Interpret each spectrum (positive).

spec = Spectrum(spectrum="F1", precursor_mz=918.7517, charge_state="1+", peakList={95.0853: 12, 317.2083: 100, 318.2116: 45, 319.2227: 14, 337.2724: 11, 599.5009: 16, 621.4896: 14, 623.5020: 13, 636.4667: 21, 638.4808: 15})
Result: Composition C59H100NO6+; not identified further. tR 26.1 min.

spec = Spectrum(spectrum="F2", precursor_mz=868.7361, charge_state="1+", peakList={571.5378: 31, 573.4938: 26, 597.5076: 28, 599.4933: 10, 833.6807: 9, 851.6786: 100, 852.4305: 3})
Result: Composition C55H98NO6+; not identified further. Much of the strong signal is not assigned to this ion. tR 26.2 min.

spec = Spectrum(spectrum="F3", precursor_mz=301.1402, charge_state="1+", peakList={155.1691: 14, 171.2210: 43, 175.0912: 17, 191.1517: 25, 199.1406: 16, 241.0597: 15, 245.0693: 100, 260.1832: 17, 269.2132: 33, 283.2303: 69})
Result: Tentative composition C16H22NaO4+. A better scan would help confirm this. tR 25.7 min.

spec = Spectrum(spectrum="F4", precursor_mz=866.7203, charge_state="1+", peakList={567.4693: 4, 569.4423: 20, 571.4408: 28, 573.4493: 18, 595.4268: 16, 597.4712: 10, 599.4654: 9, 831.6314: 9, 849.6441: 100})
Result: Composition C55H96NO6+; not identified further. A better scan would help confirm this. Much of the strong signal is not assigned to this ion. tR 25.8 min.

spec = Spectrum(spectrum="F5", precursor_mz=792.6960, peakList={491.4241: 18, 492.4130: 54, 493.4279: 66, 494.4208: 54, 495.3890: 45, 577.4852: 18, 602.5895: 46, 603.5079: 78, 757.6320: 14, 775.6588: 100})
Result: Tentative composition C49H92NO6+. The selected precursor is its M+2 isotope peak. tR 26.0 min.

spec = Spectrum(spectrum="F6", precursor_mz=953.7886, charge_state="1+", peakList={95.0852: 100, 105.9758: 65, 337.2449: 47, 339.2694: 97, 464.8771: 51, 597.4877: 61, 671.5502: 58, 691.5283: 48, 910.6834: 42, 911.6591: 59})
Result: Tentative composition C59H105N2O7+. This ion alone may not settle the call. tR 26.2 min.

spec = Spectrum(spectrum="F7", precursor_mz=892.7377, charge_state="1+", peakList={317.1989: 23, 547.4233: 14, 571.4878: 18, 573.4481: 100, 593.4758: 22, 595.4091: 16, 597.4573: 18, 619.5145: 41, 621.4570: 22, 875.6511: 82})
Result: Tentative composition C57H98NO6+. tR 26.1 min.

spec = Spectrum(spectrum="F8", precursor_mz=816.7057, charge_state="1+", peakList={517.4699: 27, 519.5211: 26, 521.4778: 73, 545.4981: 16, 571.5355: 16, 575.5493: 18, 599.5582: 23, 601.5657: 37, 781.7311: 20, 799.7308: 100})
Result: Tentative composition C51H94NO6+. tR 26.2 min.

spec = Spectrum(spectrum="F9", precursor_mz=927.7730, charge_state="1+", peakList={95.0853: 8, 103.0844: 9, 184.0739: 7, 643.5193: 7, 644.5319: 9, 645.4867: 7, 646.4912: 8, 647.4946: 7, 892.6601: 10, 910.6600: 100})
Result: Tentative composition C57H103N2O7+. This ion alone may not settle the call. tR 26.2 min.

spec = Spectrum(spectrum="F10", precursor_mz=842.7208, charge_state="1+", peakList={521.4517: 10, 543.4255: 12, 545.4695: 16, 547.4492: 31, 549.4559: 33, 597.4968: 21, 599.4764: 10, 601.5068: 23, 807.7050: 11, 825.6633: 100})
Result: Composition C53H96NO6+; not identified further. Much of the strong signal is not assigned to this ion. tR 26.3 min.

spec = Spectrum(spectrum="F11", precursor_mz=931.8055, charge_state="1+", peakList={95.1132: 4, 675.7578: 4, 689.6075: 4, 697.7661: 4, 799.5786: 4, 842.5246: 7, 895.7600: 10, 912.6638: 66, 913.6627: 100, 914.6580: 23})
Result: Tentative composition C57H107N2O7+. This ion alone may not settle the call. tR 25.6 min.

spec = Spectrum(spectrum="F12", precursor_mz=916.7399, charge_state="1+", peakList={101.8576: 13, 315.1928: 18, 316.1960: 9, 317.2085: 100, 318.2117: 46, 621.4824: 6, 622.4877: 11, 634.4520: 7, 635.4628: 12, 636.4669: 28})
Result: Tentative composition C59H98NO6+. tR 25.7 min.

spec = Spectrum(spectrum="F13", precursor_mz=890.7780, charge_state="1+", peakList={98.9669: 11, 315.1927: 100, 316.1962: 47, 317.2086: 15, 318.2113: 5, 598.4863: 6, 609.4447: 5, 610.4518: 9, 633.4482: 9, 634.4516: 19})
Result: Tentative composition C55H104NO7+. A better scan would help confirm this. tR 25.8 min.

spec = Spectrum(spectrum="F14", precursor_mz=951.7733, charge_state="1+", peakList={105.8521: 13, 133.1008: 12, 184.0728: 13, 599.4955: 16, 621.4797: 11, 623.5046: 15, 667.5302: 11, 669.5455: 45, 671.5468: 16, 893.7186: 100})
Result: Fragments with one fitting formula: 133.1008 C10H13+. tR 25.8 min.

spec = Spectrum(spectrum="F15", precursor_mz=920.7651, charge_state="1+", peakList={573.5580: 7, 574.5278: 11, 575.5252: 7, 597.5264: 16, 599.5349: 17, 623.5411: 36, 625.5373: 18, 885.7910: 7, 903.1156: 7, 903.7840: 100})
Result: Tentative composition C59H102NO6+. A better scan would help confirm this. Much of the strong signal is not assigned to this ion. tR 26.4 min.

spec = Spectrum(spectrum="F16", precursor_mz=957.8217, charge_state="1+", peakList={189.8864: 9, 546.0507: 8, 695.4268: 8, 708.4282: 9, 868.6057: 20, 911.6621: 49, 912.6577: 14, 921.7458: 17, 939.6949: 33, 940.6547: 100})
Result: Tentative composition C59H109N2O7+. This ion alone may not settle the call. Much of the strong signal is not assigned to this ion. tR 25.7 min.

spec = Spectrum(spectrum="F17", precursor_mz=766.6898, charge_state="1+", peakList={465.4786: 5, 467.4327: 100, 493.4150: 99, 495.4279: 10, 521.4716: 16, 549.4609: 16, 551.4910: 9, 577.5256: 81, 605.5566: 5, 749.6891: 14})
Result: Composition C47H92NO6+; not identified further. tR 26.5 min.

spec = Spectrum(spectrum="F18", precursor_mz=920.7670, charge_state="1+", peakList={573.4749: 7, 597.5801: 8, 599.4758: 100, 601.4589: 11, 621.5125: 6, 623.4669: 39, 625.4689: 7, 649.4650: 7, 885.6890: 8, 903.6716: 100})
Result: Composition C59H102NO6+; not identified further. A better scan would help confirm this. Much of the strong signal is not assigned to this ion. tR 26.5 min.

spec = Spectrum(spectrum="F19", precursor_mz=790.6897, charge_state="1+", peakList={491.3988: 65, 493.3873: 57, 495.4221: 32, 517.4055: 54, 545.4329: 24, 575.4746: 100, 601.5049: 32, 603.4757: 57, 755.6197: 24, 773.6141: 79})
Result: Tentative composition C49H92NO6+. Much of the strong signal is not assigned to this ion. tR 26.1 min.

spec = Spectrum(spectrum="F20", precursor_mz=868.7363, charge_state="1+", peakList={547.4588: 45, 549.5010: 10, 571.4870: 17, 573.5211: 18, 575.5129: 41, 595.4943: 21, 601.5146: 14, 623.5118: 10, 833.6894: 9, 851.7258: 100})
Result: Composition C55H98NO6+; not identified further. A better scan would help confirm this. tR 26.5 min.

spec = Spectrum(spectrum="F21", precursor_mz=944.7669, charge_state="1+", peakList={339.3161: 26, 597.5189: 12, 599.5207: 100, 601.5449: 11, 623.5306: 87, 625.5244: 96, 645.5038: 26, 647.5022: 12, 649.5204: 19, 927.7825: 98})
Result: Composition C61H102NO6+; not identified further. tR 26.5 min.

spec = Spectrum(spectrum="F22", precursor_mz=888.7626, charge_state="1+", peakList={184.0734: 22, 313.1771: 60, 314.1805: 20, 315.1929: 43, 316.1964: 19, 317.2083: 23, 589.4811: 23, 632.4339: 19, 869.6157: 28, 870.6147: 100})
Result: Tentative composition C55H102NO7+. A better scan would help confirm this. tR 25.3 min.

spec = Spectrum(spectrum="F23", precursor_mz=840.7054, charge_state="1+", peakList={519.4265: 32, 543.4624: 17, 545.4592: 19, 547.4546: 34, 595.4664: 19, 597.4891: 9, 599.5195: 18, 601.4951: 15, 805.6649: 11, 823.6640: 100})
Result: Tentative composition C53H94NO6+. tR 25.8 min.

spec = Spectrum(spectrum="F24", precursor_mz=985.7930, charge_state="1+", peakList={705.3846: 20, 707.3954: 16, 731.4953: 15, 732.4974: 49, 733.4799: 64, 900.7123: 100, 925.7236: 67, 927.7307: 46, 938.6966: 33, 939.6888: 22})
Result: Tentative composition C63H105N2O6+. This ion alone may not settle the call. tR 26.4 min.

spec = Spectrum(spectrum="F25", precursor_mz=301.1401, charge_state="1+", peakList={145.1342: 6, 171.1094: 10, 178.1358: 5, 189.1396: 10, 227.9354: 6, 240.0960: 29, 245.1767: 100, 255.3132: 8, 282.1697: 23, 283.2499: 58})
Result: Tentative composition C16H22NaO4+. A better scan would help confirm this. tR 25.9 min.

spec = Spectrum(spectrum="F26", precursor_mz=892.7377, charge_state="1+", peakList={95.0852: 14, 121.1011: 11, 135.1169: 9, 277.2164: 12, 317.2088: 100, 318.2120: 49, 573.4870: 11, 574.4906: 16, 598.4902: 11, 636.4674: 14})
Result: Composition C57H98NO6+; not identified further. tR 26.1 min.

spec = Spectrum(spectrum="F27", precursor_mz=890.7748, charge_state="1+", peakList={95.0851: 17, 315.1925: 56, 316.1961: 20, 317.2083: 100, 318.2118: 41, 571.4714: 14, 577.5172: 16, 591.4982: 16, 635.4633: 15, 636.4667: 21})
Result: Tentative composition C55H104NO7+. tR 25.6 min.

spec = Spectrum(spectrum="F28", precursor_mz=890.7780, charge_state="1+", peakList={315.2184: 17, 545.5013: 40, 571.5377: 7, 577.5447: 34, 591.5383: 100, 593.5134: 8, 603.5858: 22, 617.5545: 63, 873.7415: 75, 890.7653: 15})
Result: Tentative composition C55H104NO7+. A better scan would help confirm this. tR 25.8 min.

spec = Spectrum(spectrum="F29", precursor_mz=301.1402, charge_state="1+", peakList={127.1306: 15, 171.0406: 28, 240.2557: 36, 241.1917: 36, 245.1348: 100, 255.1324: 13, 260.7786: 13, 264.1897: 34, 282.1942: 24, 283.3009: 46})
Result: Tentative composition C16H22NaO4+. A better scan would help confirm this. tR 25.5 min.

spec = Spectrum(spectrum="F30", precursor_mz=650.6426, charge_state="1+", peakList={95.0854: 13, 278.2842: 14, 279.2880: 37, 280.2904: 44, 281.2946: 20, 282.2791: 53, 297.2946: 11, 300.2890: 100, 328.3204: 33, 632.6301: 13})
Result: C42H84NO3+; most likely C42H83NO3 as [M+H]+. No structure assigned. A better scan would help confirm this. tR 25.3 min.
Fragment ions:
- 328.3204 = C20H42NO2+
- 300.2890 = C18H38NO2+
- 282.2791 = C18H36NO+
- 278.2842 = C19H36N+
- 95.0854 = C7H11+

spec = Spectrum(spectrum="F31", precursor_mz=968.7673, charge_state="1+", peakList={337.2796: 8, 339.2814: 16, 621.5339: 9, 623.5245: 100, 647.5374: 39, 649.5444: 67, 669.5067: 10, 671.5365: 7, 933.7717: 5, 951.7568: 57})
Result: Tentative composition C63H102NO6+. Class: Glycerolipids. tR 26.2 min.
Fragment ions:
- 671.5365 = C46H71O3+
- 669.5067 = C42H69O6+
- 649.5444 = C43H71NO3+•
- 647.5374 = C44H71O3+
- 623.5245 = C38H71O6+

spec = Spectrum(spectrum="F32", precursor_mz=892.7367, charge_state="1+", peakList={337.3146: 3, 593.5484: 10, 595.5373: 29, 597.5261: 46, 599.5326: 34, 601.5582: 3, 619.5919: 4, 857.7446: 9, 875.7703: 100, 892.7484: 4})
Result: Tentative composition C57H98NO6+. tR 26.0 min.

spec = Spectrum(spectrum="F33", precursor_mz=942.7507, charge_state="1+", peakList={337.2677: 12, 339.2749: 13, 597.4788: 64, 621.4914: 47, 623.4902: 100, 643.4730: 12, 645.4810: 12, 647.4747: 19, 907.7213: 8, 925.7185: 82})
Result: Composition C61H100NO6+; not identified further. A better scan would help confirm this. tR 26.0 min.

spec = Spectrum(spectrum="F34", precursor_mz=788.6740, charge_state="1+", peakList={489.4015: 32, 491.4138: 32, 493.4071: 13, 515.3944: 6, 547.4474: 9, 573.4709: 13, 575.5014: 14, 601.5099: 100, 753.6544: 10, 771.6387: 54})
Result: Composition C49H90NO6+; not identified further. tR 25.6 min.

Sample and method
Source: Homo sapiens
Material: plasma
Method: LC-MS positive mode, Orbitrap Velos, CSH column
Extract: modified Folch chloroform/methanol
Project: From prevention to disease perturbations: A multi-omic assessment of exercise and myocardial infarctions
